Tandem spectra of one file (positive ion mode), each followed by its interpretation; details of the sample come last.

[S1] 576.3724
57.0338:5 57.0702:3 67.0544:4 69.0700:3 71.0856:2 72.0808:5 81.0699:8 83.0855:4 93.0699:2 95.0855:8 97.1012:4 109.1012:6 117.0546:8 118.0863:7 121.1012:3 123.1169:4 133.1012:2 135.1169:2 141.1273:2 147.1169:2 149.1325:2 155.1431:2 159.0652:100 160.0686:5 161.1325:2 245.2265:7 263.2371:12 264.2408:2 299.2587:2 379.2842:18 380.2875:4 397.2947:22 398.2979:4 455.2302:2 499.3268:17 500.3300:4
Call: Tentatively 2,3-diacetyloxypropyl 9,10-diacetyloxyoctadecanoate, CCCCCCCCC(OC(C)=O)C(CCCCCCCC(=O)OCC(COC(C)=O)OC(C)=O)OC(C)=O or a related isomer (C29H50O10, [M+NH4]+). tR 8.4 min.
Candidates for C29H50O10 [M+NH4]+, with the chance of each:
- 2,3-diacetyloxypropyl 9,10-diacetyloxyoctadecanoate, CCCCCCCCC(OC(C)=O)C(CCCCCCCC(=O)OCC(COC(C)=O)OC(C)=O)OC(C)=O 0.11
- 1,3-diacetyloxypropan-2-yl 9,10-diacetyloxyoctadecanoate, CCCCCCCCC(OC(C)=O)C(CCCCCCCC(=O)OC(COC(C)=O)COC(C)=O)OC(C)=O 0.03
- other 0.86
Peaks:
- 57.0338 C3H5O+
- 81.0699 C6H9+
- 83.0855 C6H11+
- 95.0855 C7H11+
- 109.1012 C8H13+
- 117.0546 C5H9O3+
- 159.0652 C7H11O4+
- 245.2265 C18H29+
- 263.2371 C18H31O+
- 379.2842 C23H39O4+
- 397.2947 C23H41O5+
- 499.3268 C27H47O8+

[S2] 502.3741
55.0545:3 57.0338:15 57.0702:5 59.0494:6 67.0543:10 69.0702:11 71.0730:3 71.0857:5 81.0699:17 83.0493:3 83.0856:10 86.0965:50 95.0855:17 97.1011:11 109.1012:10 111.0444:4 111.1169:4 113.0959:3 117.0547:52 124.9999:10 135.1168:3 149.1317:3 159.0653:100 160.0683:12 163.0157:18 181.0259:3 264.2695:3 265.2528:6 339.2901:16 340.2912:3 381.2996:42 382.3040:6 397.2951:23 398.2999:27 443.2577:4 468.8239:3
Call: Tentative composition C27H52NO7+. tR 8.4 min.
Peaks:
- 57.0338 C3H5O+
- 57.0702 C4H9+
- 59.0494 C3H7O+
- 67.0543 C5H7+
- 69.0702 C5H9+
- 71.0857 C5H11+
- 81.0699 C6H9+
- 83.0856 C6H11+
- 95.0855 C7H11+
- 97.1011 C7H13+
- 109.1012 C8H13+
- 111.0444 C6H7O2+
- 117.0547 C5H9O3+
- 159.0653 C7H11O4+
- 265.2528 C18H33O+
- 339.2901 C21H39O3+
- 381.2996 C23H41O4+
- 397.2951 C23H41O5+

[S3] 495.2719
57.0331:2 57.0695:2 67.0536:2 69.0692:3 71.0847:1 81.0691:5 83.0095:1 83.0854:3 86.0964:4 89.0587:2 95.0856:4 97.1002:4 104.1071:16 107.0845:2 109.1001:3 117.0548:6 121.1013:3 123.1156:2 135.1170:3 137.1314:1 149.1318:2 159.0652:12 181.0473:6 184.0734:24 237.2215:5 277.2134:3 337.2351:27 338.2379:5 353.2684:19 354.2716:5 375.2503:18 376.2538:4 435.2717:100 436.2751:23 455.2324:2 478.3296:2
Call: Tentative composition C25H44KO7+. This ion alone may not settle the call. tR 8.4 min.

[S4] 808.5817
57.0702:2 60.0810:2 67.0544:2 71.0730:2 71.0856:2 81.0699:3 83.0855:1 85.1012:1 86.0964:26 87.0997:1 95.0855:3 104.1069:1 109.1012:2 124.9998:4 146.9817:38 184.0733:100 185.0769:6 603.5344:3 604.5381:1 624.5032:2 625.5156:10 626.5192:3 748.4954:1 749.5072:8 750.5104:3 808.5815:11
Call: Tentative composition C44H84NNaO8P+. tR 8.5 min.
Peaks:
- 86.0964 C5H12N+
- 146.9817 C2H5NaO4P+
- 749.5072 C41H75NaO8P+
- 808.5815 C44H84NNaO8P+ (precursor)

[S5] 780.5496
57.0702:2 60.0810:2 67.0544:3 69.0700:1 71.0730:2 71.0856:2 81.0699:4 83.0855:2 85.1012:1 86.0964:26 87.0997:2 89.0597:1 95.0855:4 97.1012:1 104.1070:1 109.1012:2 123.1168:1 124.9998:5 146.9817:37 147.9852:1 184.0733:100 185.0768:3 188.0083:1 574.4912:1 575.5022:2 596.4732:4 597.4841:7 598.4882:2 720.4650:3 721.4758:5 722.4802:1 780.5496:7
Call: Likely the lipid PC 36:5 (C44H78NO8P, [M+H]+). tR 8.5 min.
Peaks:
- 86.0964 C5H12N+
- 124.9998 C2H6O4P+
- 184.0733 C5H15NO4P+
- 597.4841 C32H70O7P+
- 780.5496 C44H79NO8P+ (precursor)

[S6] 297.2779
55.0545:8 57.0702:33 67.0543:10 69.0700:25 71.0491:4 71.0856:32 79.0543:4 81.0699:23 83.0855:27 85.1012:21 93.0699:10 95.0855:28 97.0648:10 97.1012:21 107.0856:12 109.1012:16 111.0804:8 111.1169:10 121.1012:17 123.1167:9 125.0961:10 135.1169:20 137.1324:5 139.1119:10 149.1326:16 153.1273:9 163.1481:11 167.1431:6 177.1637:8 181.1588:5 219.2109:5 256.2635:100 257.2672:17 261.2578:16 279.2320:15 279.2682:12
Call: Ion C19H37O2+, likely [M+H]+ of C19H36O2; structure open. tR 8.5 min.
Peaks:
- 55.0545 C4H7+
- 57.0702 C4H9+
- 67.0543 C5H7+
- 69.0700 C5H9+
- 71.0491 C4H7O+
- 71.0856 C5H11+
- 79.0543 C6H7+
- 81.0699 C6H9+
- 83.0855 C6H11+
- 85.1012 C6H13+
- 93.0699 C7H9+
- 95.0855 C7H11+
- 97.0648 C6H9O+
- 97.1012 C7H13+
- 107.0856 C8H11+
- 109.1012 C8H13+
- 111.0804 C7H11O+
- 111.1169 C8H15+
- 121.1012 C9H13+
- 123.1167 C9H15+
- 125.0961 C8H13O+
- 135.1169 C10H15+
- 137.1324 C10H17+
- 139.1119 C9H15O+
- 149.1326 C11H17+
- 153.1273 C10H17O+
- 163.1481 C12H19+
- 167.1431 C11H19O+
- 181.1588 C12H21O+
- 219.2109 C16H27+
- 261.2578 C19H33+
- 279.2682 C19H35O+

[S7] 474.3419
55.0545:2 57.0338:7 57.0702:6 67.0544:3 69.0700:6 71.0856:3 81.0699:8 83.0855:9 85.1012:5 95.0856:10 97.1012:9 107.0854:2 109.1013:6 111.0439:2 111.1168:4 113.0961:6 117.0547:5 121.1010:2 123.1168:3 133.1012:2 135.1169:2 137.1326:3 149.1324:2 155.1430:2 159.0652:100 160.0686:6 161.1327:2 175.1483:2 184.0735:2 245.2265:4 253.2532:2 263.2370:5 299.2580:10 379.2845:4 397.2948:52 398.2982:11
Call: Tentative composition C25H48NO7+. tR 8.5 min.
Peaks:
- 57.0338 C3H5O+
- 57.0702 C4H9+
- 69.0700 C5H9+
- 81.0699 C6H9+
- 83.0855 C6H11+
- 85.1012 C6H13+
- 95.0856 C7H11+
- 97.1012 C7H13+
- 109.1013 C8H13+
- 113.0961 C7H13O+
- 117.0547 C5H9O3+
- 159.0652 C7H11O4+
- 263.2370 C18H31O+
- 299.2580 C18H35O3+
- 379.2845 C23H39O4+
- 397.2948 C23H41O5+

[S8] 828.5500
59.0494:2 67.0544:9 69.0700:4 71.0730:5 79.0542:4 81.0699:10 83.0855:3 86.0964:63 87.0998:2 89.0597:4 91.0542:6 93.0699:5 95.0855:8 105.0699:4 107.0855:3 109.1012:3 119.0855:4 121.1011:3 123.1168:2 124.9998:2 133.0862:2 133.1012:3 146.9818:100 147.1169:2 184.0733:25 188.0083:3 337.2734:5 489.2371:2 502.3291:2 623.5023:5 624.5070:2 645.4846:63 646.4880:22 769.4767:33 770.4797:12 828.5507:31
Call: Ion C46H80NNaO8P+, likely [M+Na]+ of C46H80NO8P; structure open. Class: Glycerophospholipids. tR 8.5 min.
Peaks:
- 67.0544 C5H7+
- 79.0542 C6H7+
- 81.0699 C6H9+
- 86.0964 C5H12N+
- 91.0542 C7H7+
- 93.0699 C7H9+
- 95.0855 C7H11+
- 146.9818 C2H5NaO4P+
- 337.2734 C21H37O3+
- 769.4767 C43H71NaO8P+
- 828.5507 C46H80NNaO8P+ (precursor)

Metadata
Species: Baboon
Instrument: Q Exactive
Preparation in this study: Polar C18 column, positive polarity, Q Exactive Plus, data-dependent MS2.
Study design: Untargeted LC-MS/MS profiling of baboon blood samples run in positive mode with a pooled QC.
Material: blood
Method: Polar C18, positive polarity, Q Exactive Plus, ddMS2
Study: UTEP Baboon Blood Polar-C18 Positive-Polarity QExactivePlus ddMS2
